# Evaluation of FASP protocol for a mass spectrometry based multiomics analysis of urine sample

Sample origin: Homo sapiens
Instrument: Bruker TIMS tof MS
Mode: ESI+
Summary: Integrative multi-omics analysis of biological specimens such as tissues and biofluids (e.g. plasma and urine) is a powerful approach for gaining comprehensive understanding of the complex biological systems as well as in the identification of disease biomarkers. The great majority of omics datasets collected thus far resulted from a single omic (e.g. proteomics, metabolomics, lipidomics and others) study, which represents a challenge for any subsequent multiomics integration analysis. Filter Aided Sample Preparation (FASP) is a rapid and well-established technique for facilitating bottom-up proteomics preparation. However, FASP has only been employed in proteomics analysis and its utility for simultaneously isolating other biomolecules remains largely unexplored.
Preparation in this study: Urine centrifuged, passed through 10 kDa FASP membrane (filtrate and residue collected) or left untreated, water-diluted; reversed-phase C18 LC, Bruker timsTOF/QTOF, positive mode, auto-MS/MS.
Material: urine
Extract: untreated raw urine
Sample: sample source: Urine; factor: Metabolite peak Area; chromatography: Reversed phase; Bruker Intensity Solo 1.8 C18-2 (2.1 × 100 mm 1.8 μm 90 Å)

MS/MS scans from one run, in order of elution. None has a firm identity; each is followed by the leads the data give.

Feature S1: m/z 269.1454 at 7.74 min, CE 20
46.064 12 C2H8N+
53.038 29 C4H5+
54.041 12
55.053 22 C4H7+
56.049 15 C3H6N+
67.053 60 C5H7+
69.068 13 C5H9+
70.062 10
81.066 10
84.044 61 C4H6NO+ (loss of C9H15NO3)
95.082 11
105.032 14 C7H5O+ (loss of C6H16N2O3)
107.047 23 C7H7O+ (loss of C6H14N2O3)
116.070 26 C5H10NO2+ (loss of C8H11NO2)
123.078 24
128.104 12
130.048 36 C5H8NO3+ (loss of C8H13NO)
147.074 18 C5H11N2O3+ (loss of C8H10O)
151.073 100
193.082 20
220.070 11
252.114 15
Call: Tentative composition C13H21N2O4+. This scan alone may not settle the call.

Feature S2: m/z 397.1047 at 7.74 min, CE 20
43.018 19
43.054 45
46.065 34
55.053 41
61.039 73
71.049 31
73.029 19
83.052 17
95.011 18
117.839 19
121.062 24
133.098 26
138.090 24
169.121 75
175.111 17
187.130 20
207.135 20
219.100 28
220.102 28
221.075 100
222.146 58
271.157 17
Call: Mass differences fit C6H8O6 to 221.075. Small ions: 73.029 C3H5O2+, 55.053 C4H7+, 46.065 C2H8N+, 43.054 C3H7+, 43.018 C2H3O+. Ranked ion formulas (unconfirmed): C17H21N2O7S+ (96% of fragment height).

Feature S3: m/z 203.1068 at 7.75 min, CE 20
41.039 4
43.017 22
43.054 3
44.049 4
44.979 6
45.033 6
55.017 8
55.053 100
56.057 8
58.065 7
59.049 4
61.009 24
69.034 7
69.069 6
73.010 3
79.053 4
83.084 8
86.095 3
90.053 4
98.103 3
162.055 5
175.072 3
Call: Small ions: 83.084 C6H11+, 69.069 C5H9+, 58.065 C3H8N+, 55.053 C4H7+, 55.017 C3H3O+, 45.033 C2H5O+, 43.017 C2H3O+. Ranked ion formulas (unconfirmed): C10H19O2S+ (74% of fragment height); C13H15O2+ (61% of fragment height).

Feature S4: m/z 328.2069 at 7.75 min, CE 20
41.038 10 C3H5+
43.017 24 C2H3O+
55.020 12
55.053 36 C4H7+
57.032 21 C3H5O+
60.079 20 C3H10N+
67.053 36 C5H7+
79.053 10 C6H7+
81.068 9 C6H9+
84.079 14 C5H10N+
85.028 13 C4H5O2+
97.101 6 C7H13+
105.071 8
106.058 7
107.084 14 C8H11+
113.022 6 C5H5O3+
125.094 22 C8H13O+
144.099 16 C7H14NO2+ (loss of C10H16O3)
151.072 9
153.089 9 C9H13O2+ (loss of C8H17NO3)
269.136 8 C14H21O5+ (loss of C3H9N)
328.207 100 precursor
Call: Composition C17H30NO5+; not identified further. This scan alone may not settle the call.

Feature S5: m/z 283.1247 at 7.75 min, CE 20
41.038 39 C3H5+
43.018 94 C2H3O+
44.021 9
45.033 18 C2H5O+
53.038 21 C4H5+
55.018 8 C3H3O+
55.053 10 C4H7+
56.048 8 C3H6N+
57.032 50 C3H5O+
59.052 9
84.043 46 C4H6NO+ (loss of C9H13NO4)
109.063 65 C7H9O+ (loss of C6H10N2O4)
115.048 8 C4H7N2O2+ (loss of C9H12O3)
121.100 9 C9H13+ (loss of C4H6N2O5)
129.064 9 C5H9N2O2+ (loss of C8H10O3)
130.047 100
137.057 65 C8H9O2+ (loss of C5H10N2O3)
145.066 9
149.000 8
154.085 19 C8H12NO2+ (loss of C5H7NO3)
192.100 8 C11H14NO2+ (loss of C2H5NO3)
197.078 12 C10H13O4+ (loss of C3H6N2O)
Call: Tentative composition C13H19N2O5+. This ion alone may not settle the call.

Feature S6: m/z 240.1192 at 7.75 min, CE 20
41.038 26 C3H5+ (loss of C9H13NO4)
41.057 24
45.033 100 C2H5O+ (loss of C10H13NO3)
55.053 75 C4H7+ (loss of C8H11NO4)
56.050 39 C3H6N+ (loss of C9H12O4)
58.064 81 C3H8N+ (loss of C9H10O4)
70.064 33 C4H8N+ (loss of C8H10O4)
73.026 31
80.058 35
83.083 26 C6H11+ (loss of C6H7NO4)
97.063 28 C6H9O+ (loss of C6H9NO3)
101.070 29
130.047 42 C5H8NO3+ (loss of C7H10O)
154.059 25
154.123 23 C9H16NO+ (loss of C3H2O3)
166.087 26 C9H12NO2+ (loss of C3H6O2)
168.086 21
174.205 19
181.044 31
193.013 23
210.070 26
221.076 30
Call: Tentative composition C12H18NO4+. This scan alone may not settle the call.

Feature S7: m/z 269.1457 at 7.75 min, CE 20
43.018 15 C2H3O+
45.033 26 C2H5O+
53.038 24 C4H5+
55.053 69 C4H7+
56.048 37 C3H6N+
57.033 15 C3H5O+
67.053 45 C5H7+
70.064 39 C4H8N+ (loss of C9H13NO4)
81.071 16 C6H9+ (loss of C7H12N2O4)
83.084 16 C6H11+ (loss of C7H10N2O4)
95.084 35 C7H11+ (loss of C6H10N2O4)
123.079 21 C8H11O+ (loss of C5H10N2O3)
124.087 16
129.064 15 C5H9N2O2+ (loss of C8H12O2)
130.047 100 C5H8NO3+ (loss of C8H13NO)
136.050 18
140.106 31 C8H14NO+ (loss of C5H7NO3)
151.072 79 C4H11N2O4+ (loss of C9H10)
152.077 18
199.144 16 C10H19N2O2+ (loss of C3H2O2)
209.062 21
224.127 16 C12H18NO3+ (loss of CH3NO)
Call: Tentative composition C13H21N2O4+. This scan alone may not settle the call.

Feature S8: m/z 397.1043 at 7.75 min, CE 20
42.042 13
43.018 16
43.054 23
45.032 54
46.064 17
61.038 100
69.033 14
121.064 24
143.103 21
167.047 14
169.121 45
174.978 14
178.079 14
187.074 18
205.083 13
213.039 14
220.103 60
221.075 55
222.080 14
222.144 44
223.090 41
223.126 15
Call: Mass differences fit C6H8O6 to 221.075. Small ions: 46.064 C2H8N+, 45.032 C2H5O+, 43.054 C3H7+, 43.018 C2H3O+.

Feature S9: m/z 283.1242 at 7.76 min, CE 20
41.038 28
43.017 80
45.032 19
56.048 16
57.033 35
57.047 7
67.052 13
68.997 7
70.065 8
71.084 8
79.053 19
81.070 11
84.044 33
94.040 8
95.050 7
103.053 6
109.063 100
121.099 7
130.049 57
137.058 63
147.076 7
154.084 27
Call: Mass differences fit C5H7NO3 to 154.084. Small ions: 81.070 C6H9+, 71.084 C5H11+, 70.065 C4H8N+, 57.033 C3H5O+, 56.048 C3H6N+, 45.032 C2H5O+, 43.017 C2H3O+, 41.038 C3H5+. Ranked ion formulas (unconfirmed): C13H19N2O5+ (97% of fragment height).

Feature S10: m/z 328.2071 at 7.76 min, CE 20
41.038 14 C3H5+
43.018 54 C2H3O+
55.017 15 C3H3O+
55.054 42 C4H7+
57.033 45 C3H5O+
57.069 39 C4H9+
58.064 17 C3H8N+
60.080 94 C3H10N+
61.039 17
81.068 29 C6H9+
85.026 71 C4H5O2+
91.052 16
107.084 13 C8H11+
123.042 32 C7H7O2+
139.044 13
144.099 23 C7H14NO2+ (loss of C10H16O3)
145.060 16
151.073 40 C9H11O2+ (loss of C8H19NO3)
169.120 25 C10H17O2+ (loss of C7H13NO3)
176.074 15
269.135 27 C14H21O5+ (loss of C3H9N)
328.207 100 precursor
Call: Composition C17H30NO5+; not identified further. This scan alone may not settle the call.

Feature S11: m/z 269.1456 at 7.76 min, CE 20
41.038 27 C3H5+
55.016 15 C3H3O+
55.053 35 C4H7+
56.048 18 C3H6N+
65.037 11 C5H5+
67.053 48 C5H7+
82.064 12 C5H8N+ (loss of C8H13NO4)
84.044 51 C4H6NO+ (loss of C9H15NO3)
93.067 12 C2H9N2O2+ (loss of C11H12O2)
95.084 11 C7H11+ (loss of C6H10N2O4)
105.068 12 C8H9+ (loss of C5H12N2O4)
107.047 19 C7H7O+ (loss of C6H14N2O3)
108.052 16
123.078 30 C8H11O+ (loss of C5H10N2O3)
130.047 38
135.115 9 C10H15+ (loss of C3H6N2O4)
147.074 18 C5H11N2O3+ (loss of C8H10O)
151.073 100 C9H11O2+ (loss of C4H10N2O2)
152.022 10
152.074 10
169.082 12
214.090 10
Call: Tentative composition C13H21N2O4+. This scan alone may not settle the call.

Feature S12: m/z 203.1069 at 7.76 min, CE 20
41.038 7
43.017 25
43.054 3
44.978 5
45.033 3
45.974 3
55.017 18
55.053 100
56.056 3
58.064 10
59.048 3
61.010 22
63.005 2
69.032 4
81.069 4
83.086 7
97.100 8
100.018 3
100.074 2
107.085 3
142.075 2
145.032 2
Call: Small ions: 97.100 C7H13+, 83.086 C6H11+, 58.064 C3H8N+, 55.053 C4H7+, 55.017 C3H3O+, 43.017 C2H3O+, 41.038 C3H5+.

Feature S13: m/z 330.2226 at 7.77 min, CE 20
41.038 13 C3H5+
43.017 53 C2H3O+
44.978 9
45.052 11
55.054 14 C4H7+
56.020 13
57.069 23 C4H9+
58.064 22 C3H8N+
60.080 56 C3H10N+
61.083 17
85.027 45 C4H5O2+
86.031 18
107.083 11 C8H11+
141.015 11
141.126 26 C9H17O+ (loss of C8H15NO4)
148.990 9
153.084 19
161.093 9 C11H13O+ (loss of C6H19NO4)
169.120 47 C10H17O2+ (loss of C7H15NO3)
213.120 11
271.149 20
330.224 100 precursor
Call: A weak lead: CAR 10:1;O, C17H31NO5, [M+H]+.

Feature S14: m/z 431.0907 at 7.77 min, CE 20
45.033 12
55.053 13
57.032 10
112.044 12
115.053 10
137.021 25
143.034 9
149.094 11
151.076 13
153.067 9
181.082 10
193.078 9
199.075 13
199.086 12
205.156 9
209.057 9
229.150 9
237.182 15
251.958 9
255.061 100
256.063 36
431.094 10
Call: Mass differences fit C6H8O6 to 255.061. Small ions: 57.032 C3H5O+, 55.053 C4H7+, 45.033 C2H5O+.

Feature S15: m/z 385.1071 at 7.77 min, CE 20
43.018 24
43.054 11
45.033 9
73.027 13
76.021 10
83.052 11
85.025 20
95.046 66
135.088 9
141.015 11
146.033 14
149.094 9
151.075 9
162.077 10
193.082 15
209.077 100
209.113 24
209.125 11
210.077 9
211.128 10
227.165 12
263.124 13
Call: Mass differences fit C6H8O6 to 209.077. Small ions: 73.027 C3H5O2+, 45.033 C2H5O+, 43.054 C3H7+, 43.018 C2H3O+.

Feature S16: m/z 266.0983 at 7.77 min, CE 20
41.038 11 C3H5+
42.035 8 C2H4N+
45.034 26 C2H5O+
56.057 8
57.070 9 C4H9+
66.044 9
69.070 9 C5H9+ (loss of C8H7NO5)
84.044 10 C4H6NO+ (loss of C9H10O4)
104.997 8
106.040 8
107.083 8 C8H11+ (loss of C5H5NO5)
108.080 13 C7H10N+ (loss of C6H6O5)
109.064 11 C7H9O+ (loss of C6H7NO4)
119.086 9 C9H11+ (loss of C4H5NO5)
121.063 10 C8H9O+ (loss of C5H7NO4)
132.042 57 C8H6NO+ (loss of C5H10O4)
136.069 9
151.072 100
154.059 20
197.078 50 C10H13O4+ (loss of C3H3NO)
247.086 8
247.164 8
Call: Tentative composition C13H16NO5+. This scan alone may not settle the call.

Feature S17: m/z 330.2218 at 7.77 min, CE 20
41.039 6 C3H5+
43.017 20 C2H3O+
46.064 4 C2H8N+
55.017 4 C3H3O+
55.053 19 C4H7+
57.069 8 C4H9+
60.080 22 C3H10N+
67.055 6 C5H7+
85.027 46 C4H5O2+
107.087 4 C8H11+
113.058 4 C6H9O2+
127.073 4 C7H11O2+
141.126 15 C9H17O+ (loss of C8H15NO4)
144.100 5 C7H14NO2+ (loss of C10H18O3)
153.090 4 C9H13O2+ (loss of C8H19NO3)
157.046 5
169.120 42 C10H17O2+ (loss of C7H15NO3)
170.122 5
271.148 23
271.163 4
272.153 4
330.222 100 precursor
Call: A weak lead: CAR 10:1;O, C17H31NO5, [M+H]+.

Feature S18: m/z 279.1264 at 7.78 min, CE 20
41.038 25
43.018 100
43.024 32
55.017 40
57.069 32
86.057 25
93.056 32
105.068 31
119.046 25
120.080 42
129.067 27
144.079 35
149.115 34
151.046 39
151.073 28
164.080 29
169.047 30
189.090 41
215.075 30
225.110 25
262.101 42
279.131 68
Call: Mass differences fit NH3 to 262.101. Small ions: 149.115 C7H17O3+, 57.069 C4H9+, 55.017 C3H3O+, 43.018 C2H3O+, 41.038 C3H5+.

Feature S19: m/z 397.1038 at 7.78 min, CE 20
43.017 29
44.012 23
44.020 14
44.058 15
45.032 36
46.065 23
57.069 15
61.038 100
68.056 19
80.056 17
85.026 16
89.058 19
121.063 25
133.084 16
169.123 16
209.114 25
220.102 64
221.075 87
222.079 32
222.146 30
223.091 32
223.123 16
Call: Mass differences fit C6H8O6 to 221.075. Small ions: 89.058 C4H9O2+, 57.069 C4H9+, 46.065 C2H8N+, 45.032 C2H5O+, 43.017 C2H3O+. Often a marker: 89.058 (polyethylene glycol unit); isomers are possible. Ranked ion formulas (unconfirmed): C17H21N2O7S+ (88% of fragment height).

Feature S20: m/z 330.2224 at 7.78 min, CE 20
41.038 7 C3H5+
43.017 14 C2H3O+
53.039 4 C4H5+
55.017 4 C3H3O+
55.053 7 C4H7+
56.048 5 C3H6N+
57.032 4 C3H5O+
57.069 18 C4H9+
58.065 6 C3H8N+
60.080 40 C3H10N+
67.053 8 C5H7+
85.027 39 C4H5O2+
85.064 4 C5H9O+
141.126 22 C9H17O+ (loss of C8H15NO4)
153.088 9
157.047 12 C7H9O4+ (loss of C10H23NO)
169.120 39 C10H17O2+ (loss of C7H15NO3)
170.124 4
170.153 6 C10H20NO+ (loss of C7H12O4)
253.140 4 C14H21O4+ (loss of C3H11NO)
271.151 9 C14H23O5+ (loss of C3H9N)
330.223 100 precursor
Call: A weak lead: CAR 10:1;O, C17H31NO5, [M+H]+.

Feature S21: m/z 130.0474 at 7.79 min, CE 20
42.034 22 C2H4N+ (loss of C3H4O3)
50.015 15
50.039 3
51.022 100 C4H3+ (loss of CH5NO3)
51.031 47
52.025 35
55.017 18 C3H3O+ (loss of C2H5NO2)
61.886 3
75.020 15
77.038 16
85.979 3
87.992 3
98.916 3
103.054 18
121.890 3
128.049 16
Call: Ion C5H8NO3+, likely [M+H]+ of C5H7NO3; structure open. This scan alone may not settle the call.
Possible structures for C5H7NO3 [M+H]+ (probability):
- Pyroglutamic acid, O=C1CCC(C(=O)O)N1: 0.09
- 4-hydroxy-2,3-dihydro-1H-pyrrole-2-carboxylic acid, O=C(O)C1CC(O)=CN1: 0.04
- other: 0.87

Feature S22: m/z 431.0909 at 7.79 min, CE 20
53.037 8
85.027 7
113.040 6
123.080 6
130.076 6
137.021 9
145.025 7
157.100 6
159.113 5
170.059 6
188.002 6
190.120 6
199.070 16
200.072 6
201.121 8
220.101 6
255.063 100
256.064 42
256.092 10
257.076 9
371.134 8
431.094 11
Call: Mass differences fit C6H8O6 to 255.063. Ranked ion formulas (unconfirmed): C17H23N2O7S2+ (96% of fragment height).
